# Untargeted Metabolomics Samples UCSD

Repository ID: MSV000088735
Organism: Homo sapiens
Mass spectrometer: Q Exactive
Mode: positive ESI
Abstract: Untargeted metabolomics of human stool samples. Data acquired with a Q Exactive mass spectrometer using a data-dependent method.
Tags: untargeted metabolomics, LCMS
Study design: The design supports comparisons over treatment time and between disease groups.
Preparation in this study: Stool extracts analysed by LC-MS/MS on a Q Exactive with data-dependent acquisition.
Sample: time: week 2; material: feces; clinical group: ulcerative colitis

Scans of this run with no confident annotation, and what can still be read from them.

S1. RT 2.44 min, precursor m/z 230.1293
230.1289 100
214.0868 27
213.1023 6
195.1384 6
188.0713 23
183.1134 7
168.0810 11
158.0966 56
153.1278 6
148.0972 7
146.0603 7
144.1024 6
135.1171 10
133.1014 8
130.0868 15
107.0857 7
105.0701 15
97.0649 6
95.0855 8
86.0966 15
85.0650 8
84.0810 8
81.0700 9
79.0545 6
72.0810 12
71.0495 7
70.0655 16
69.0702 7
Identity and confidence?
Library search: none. No confident formula. Mass differences fit NH3 to 213.1023. Small ions: 158.0966 C11H12N+, 153.1278 C10H17O+, 135.1171 C10H15+, 133.1014 C10H13+, 107.0857 C8H11+, 105.0701 C8H9+, 97.0649 C6H9O+, 95.0855 C7H11+, 86.0966 C5H12N+, 85.0650 C5H9O+, 84.0810 C5H10N+, 81.0700 C6H9+, 79.0545 C6H7+, 72.0810 C4H10N+, 71.0495 C4H7O+, 70.0655 C4H8N+, 69.0702 C5H9+. Commonly read as 86.0966 (leucine or isoleucine immonium), 70.0655 (proline immonium), though other structures fit.

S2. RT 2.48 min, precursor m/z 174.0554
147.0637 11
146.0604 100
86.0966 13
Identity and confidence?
Likely formula C10H7NO2 ([M+H]+, ion C10H8NO2+).
Possible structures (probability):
  N-Phenylmaleimide, O=C1C=CC(=O)N1c1ccccc1 as [M+H]+ 9%
  (2-oxo-2,3-dihydro-1H-indol-3-yl)acetic acid, O=C(O)CC1C(O)=Nc2ccccc21 as [M+H-H2O]+ 6%
  not listed 85%
Peaks:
  146.0604 C9H8NO+ loss of CO

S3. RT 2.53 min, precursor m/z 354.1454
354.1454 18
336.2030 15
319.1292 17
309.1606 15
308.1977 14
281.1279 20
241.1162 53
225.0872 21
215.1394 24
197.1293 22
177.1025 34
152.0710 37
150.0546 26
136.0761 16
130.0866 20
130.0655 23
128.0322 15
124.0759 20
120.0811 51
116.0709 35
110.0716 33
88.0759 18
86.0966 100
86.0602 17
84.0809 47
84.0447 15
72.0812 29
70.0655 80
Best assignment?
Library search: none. No confident formula. Small ions: 152.0710 C8H10NO2+, 136.0761 C8H10NO+, 130.0866 C6H12NO2+, 130.0655 C9H8N+, 124.0759 C7H10NO+, 120.0811 C8H10N+, 116.0709 C5H10NO2+, 110.0716 C5H8N3+, 88.0759 C4H10NO+, 86.0966 C5H12N+, 86.0602 C4H8NO+, 84.0809 C5H10N+, 84.0447 C4H6NO+, 72.0812 C4H10N+, 70.0655 C4H8N+. Commonly read as 136.0761 (tyrosine immonium), 130.0655 (indole methylene), 120.0811 (phenylalanine immonium), though other structures fit.

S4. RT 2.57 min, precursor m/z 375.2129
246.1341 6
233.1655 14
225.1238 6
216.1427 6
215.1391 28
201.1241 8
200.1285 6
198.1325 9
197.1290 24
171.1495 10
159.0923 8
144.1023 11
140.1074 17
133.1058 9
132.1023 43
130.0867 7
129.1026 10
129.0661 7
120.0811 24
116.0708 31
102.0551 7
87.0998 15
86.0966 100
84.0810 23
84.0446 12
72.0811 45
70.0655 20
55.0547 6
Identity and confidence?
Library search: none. Formula candidates: C17H31N2O7+ 0.58. If C17H31N2O7+: fragment formulas: 246.1341 C11H20NO5+, 233.1655 C14H21N2O+, 225.1238 C11H17N2O3+, 215.1391 C10H19N2O3+, 201.1241 C9H17N2O3+, 200.1285 C10H18NO3+, 197.1290 C10H17N2O2+, 171.1495 C9H19N2O+, 159.0923 C10H11N2+, 144.1023 C7H14NO2+, 140.1074 C8H14NO+, 132.1023 C6H14NO2+, 130.0867 C6H12NO2+, 129.1026 C6H13N2O+, 129.0661 C5H9N2O2+, 120.0811 C8H10N+, 116.0708 C5H10NO2+, 102.0551 C4H8NO2+, 86.0966 C5H12N+, 84.0810 C5H10N+, 84.0446 C4H6NO+, 72.0811 C4H10N+, 70.0655 C4H8N+, 55.0547 C4H7+.

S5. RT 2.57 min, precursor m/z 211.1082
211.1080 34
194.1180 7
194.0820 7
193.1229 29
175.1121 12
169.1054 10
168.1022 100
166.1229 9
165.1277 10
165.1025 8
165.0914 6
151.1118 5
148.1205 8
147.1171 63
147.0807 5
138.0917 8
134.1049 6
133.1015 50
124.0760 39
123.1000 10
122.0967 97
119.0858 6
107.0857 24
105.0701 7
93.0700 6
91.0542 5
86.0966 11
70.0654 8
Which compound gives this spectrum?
Likely formula C10H14N2O3 ([M+H]+, ion C10H15N2O3+).
Peaks:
  70.0654 C4H8N+
  86.0966 C5H12N+
  91.0542 C7H7+
  93.0700 C7H9+
  105.0701 C8H9+
  107.0857 C8H11+
  119.0858 C9H11+ loss of CH4N2O3
  122.0967 C8H12N+ loss of C2H3NO3
  124.0760 C7H10NO+ loss of C3H5NO2
  138.0917 C8H12NO+ loss of C2H3NO2
  165.1025 C9H13N2O+ loss of CH2O2
  168.1022 C9H14NO2+ loss of HNCO
  194.0820 C10H12NO3+ loss of NH3
  211.1080 C10H15N2O3+ precursor

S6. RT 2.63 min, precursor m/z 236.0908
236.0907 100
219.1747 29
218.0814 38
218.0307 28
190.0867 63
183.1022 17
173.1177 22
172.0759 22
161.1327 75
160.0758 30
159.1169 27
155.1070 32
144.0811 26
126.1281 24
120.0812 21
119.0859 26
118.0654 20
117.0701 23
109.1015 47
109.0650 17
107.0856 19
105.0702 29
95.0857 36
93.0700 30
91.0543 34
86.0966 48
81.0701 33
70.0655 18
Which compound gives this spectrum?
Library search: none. No confident formula. Mass differences fit H2O to 218.0814, CH2O2 + H2O to 172.0759. Small ions: 173.1177 C9H17O3+, 155.1070 C9H15O2+, 144.0811 C10H10N+, 120.0812 C8H10N+, 119.0859 C9H11+, 118.0654 C8H8N+, 117.0701 C9H9+, 109.1015 C8H13+, 109.0650 C7H9O+, 107.0856 C8H11+, 105.0702 C8H9+, 95.0857 C7H11+, 93.0700 C7H9+, 91.0543 C7H7+, 86.0966 C5H12N+, 81.0701 C6H9+, 70.0655 C4H8N+. Commonly read as 120.0812 (phenylalanine immonium), 91.0543 (benzyl or tropylium), 86.0966 (leucine or isoleucine immonium), though other structures fit.

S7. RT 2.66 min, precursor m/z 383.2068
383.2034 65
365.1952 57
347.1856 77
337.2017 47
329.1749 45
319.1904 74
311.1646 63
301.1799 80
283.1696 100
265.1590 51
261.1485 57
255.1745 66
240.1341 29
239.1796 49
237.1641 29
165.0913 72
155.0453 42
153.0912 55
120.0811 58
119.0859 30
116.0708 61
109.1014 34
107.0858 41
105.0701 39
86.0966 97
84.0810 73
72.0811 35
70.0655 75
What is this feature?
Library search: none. Formula candidates: C14H32N4O6P+ 0.13. Mass differences fit 2 H2O to 347.1856, CH2O2 to 337.2017, 3 H2O to 329.1749, CH2O2 + H2O to 319.1904. Small ions: 155.0453 C6H7N2O3+, 120.0811 C8H10N+, 119.0859 C9H11+, 116.0708 C5H10NO2+, 109.1014 C8H13+, 107.0858 C8H11+, 105.0701 C8H9+, 86.0966 C5H12N+, 84.0810 C5H10N+, 72.0811 C4H10N+, 70.0655 C4H8N+. Commonly read as 120.0811 (phenylalanine immonium), 86.0966 (leucine or isoleucine immonium), 84.0810 (lysine or pipecolate immonium), though other structures fit.

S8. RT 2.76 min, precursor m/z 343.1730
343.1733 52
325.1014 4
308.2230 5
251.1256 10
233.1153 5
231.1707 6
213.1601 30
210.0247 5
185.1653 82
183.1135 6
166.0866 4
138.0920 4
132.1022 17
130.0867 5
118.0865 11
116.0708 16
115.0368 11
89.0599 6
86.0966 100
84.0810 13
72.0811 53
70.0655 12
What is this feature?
Tentative composition C13H23N6O5+. The call may need more than this one scan.
Peaks:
  70.0655 C4H8N+
  72.0811 C4H10N+
  84.0810 C5H10N+
  86.0966 C5H12N+
  89.0599 C4H9O2+
  116.0708 C5H10NO2+
  118.0865 C5H12NO2+
  130.0867 C6H12NO2+
  132.1022 C6H14NO2+
  138.0920 C8H12NO+
  166.0866 C9H12NO2+
  183.1135 C9H15N2O2+
  185.1653 C10H21N2O+
  213.1601 C11H21N2O2+
  231.1707 C11H23N2O3+
  233.1153 C10H13N6O+
  251.1256 C10H15N6O2+ loss of C3H8O3
  343.1733 C13H23N6O5+ precursor

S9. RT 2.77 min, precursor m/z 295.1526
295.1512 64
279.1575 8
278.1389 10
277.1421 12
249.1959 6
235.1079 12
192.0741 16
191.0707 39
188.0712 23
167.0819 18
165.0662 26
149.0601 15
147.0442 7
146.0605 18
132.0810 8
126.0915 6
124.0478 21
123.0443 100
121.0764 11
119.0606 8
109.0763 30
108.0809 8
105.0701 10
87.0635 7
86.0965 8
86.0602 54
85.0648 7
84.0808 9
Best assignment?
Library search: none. No confident formula. Mass differences fit H2O to 277.1421. Small ions: 132.0810 C9H10N+, 126.0915 C7H12NO+, 123.0443 C7H7O2+, 121.0764 C7H9N2+, 119.0606 C7H7N2+, 109.0763 C6H9N2+, 108.0809 C7H10N+, 105.0701 C8H9+, 86.0965 C5H12N+, 86.0602 C4H8NO+, 85.0648 C5H9O+, 84.0808 C5H10N+.

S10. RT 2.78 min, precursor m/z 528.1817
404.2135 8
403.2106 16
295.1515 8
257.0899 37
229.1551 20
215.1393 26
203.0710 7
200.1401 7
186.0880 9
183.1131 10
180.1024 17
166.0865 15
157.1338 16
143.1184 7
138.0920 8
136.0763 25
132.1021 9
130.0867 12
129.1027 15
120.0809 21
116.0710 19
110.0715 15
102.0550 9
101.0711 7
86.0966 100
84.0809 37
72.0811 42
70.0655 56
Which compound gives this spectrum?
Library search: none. No confident formula. Small ions: 157.1338 C8H17N2O+, 143.1184 C7H15N2O+, 138.0920 C8H12NO+, 136.0763 C8H10NO+, 132.1021 C6H14NO2+, 130.0867 C6H12NO2+, 129.1027 C6H13N2O+, 120.0809 C8H10N+, 116.0710 C5H10NO2+, 110.0715 C5H8N3+, 102.0550 C4H8NO2+, 101.0711 C4H9N2O+, 86.0966 C5H12N+, 84.0809 C5H10N+, 72.0811 C4H10N+, 70.0655 C4H8N+. Commonly read as 136.0763 (tyrosine immonium), 120.0809 (phenylalanine immonium), 110.0715 (histidine immonium), though other structures fit.

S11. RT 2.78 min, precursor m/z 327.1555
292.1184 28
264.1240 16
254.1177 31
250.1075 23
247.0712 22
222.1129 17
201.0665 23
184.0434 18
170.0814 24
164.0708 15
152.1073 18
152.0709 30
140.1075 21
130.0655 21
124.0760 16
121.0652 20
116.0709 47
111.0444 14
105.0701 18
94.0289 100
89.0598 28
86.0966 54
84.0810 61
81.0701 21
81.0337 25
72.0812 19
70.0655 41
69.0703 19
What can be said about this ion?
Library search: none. Formula candidates: C15H23N2O6+ 0.58. Top candidate: [M+H]+ of C15H22N2O6. If C15H23N2O6+: fragments: 292.1184 C15H18NO5+, 264.1240 C14H18NO4+, 250.1075 C13H16NO4+, 247.0712 C12H11N2O4+, 222.1129 C12H16NO3+, 170.0814 C8H12NO3+, 164.0708 C9H10NO2+, 152.1073 C9H14NO+, 152.0709 C8H10NO2+, 140.1075 C8H14NO+, 130.0655 C9H8N+, 124.0760 C7H10NO+, 121.0652 C8H9O+, 116.0709 C5H10NO2+, 111.0444 C6H7O2+, 105.0701 C8H9+, 94.0289 C5H4NO+, 89.0598 C4H9O2+, 86.0966 C5H12N+, 84.0810 C5H10N+, 81.0701 C6H9+, 81.0337 C5H5O+, 72.0812 C4H10N+, 70.0655 C4H8N+, 69.0703 C5H9+. Mass differences fit H2O + NH3 to 292.1184, C8H13NO5 to 124.0760.

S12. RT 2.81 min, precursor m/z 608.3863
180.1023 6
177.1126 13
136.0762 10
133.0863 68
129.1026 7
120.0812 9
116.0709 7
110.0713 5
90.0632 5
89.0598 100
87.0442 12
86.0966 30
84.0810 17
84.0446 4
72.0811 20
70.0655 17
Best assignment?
Tentative composition C26H58NO14+.
Peaks:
  87.0442 C4H7O2+
  89.0598 C4H9O2+
  133.0863 C6H13O3+
  177.1126 C8H17O4+
  180.1023 C10H14NO2+

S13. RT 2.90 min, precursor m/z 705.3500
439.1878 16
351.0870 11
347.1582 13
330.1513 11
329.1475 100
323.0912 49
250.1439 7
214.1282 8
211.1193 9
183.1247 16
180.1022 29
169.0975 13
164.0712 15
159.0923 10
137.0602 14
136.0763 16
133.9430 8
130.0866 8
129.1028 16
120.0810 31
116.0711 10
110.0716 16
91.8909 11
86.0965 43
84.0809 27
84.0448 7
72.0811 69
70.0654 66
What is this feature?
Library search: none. No confident formula. Small ions: 169.0975 C8H13N2O2+, 159.0923 C10H11N2+, 137.0602 C8H9O2+, 136.0763 C8H10NO+, 130.0866 C6H12NO2+, 129.1028 C6H13N2O+, 120.0810 C8H10N+, 116.0711 C5H10NO2+, 110.0716 C5H8N3+, 86.0965 C5H12N+, 84.0809 C5H10N+, 84.0448 C4H6NO+, 72.0811 C4H10N+, 70.0654 C4H8N+. Commonly read as 136.0763 (tyrosine immonium), 120.0810 (phenylalanine immonium), 110.0716 (histidine immonium), though other structures fit.

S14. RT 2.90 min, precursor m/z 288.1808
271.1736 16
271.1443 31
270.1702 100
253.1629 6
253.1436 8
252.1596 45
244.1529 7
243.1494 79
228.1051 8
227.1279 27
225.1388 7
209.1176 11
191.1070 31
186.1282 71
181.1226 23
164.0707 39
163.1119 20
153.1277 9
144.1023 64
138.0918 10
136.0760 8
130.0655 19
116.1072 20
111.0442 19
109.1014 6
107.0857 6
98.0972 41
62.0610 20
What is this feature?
Likely formula C14H25NO5 ([M+H]+, ion C14H26NO5+).
Possible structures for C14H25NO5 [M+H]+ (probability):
  O=C(O)CCCCCCCC(=O)CCC(=O)NCCO 16%
  not listed 84%
Peaks:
  62.0610 C2H8NO+
  98.0972 C6H12N+
  107.0857 C8H11+
  109.1014 C8H13+
  111.0442 C6H7O2+
  116.1072 C6H14NO+
  130.0655 C9H8N+
  136.0760 C8H10NO+
  138.0918 C8H12NO+
  144.1023 C7H14NO2+
  153.1277 C10H17O+
  163.1119 C11H15O+
  181.1226 C11H17O2+
  186.1282 C13H16N+
  191.1070 C12H15O2+ loss of C2H11NO3
  209.1176 C12H17O3+ loss of C2H9NO2
  227.1279 C12H19O4+ loss of C2H7NO
  252.1596 C14H22NO3+ loss of 2 H2O
  253.1436 C14H21O4+ loss of H2O + NH3
  270.1702 C14H24NO4+ loss of H2O

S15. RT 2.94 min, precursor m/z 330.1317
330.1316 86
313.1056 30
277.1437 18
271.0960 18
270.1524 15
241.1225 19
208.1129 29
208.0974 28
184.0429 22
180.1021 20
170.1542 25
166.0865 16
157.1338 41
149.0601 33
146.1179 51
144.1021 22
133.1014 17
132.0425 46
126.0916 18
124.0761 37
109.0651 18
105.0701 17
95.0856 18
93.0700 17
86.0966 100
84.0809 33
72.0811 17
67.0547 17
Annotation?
Tentative composition C16H21NNaO5+.
Peaks:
  67.0547 C5H7+
  72.0811 C4H10N+
  84.0809 C5H10N+
  86.0966 C5H12N+
  93.0700 C7H9+
  95.0856 C7H11+
  105.0701 C8H9+
  109.0651 C7H9O+
  124.0761 C7H10NO+
  126.0916 C7H12NO+
  132.0425 C6H7NNaO+
  133.1014 C10H13+
  144.1021 C7H14NO2+
  146.1179 C7H16NO2+
  149.0601 C9H9O2+
  166.0865 C9H12NO2+
  180.1021 C10H14NO2+
  208.0974 C11H14NO3+
  208.1129 C15H14N+
  241.1225 C16H17O2+ loss of H4NNaO3
  271.0960 C16H15O4+ loss of H6NNaO
  277.1437 C16H21O4+ loss of NNaO
  313.1056 C16H18NaO5+ loss of NH3
  330.1316 C16H21NNaO5+ precursor
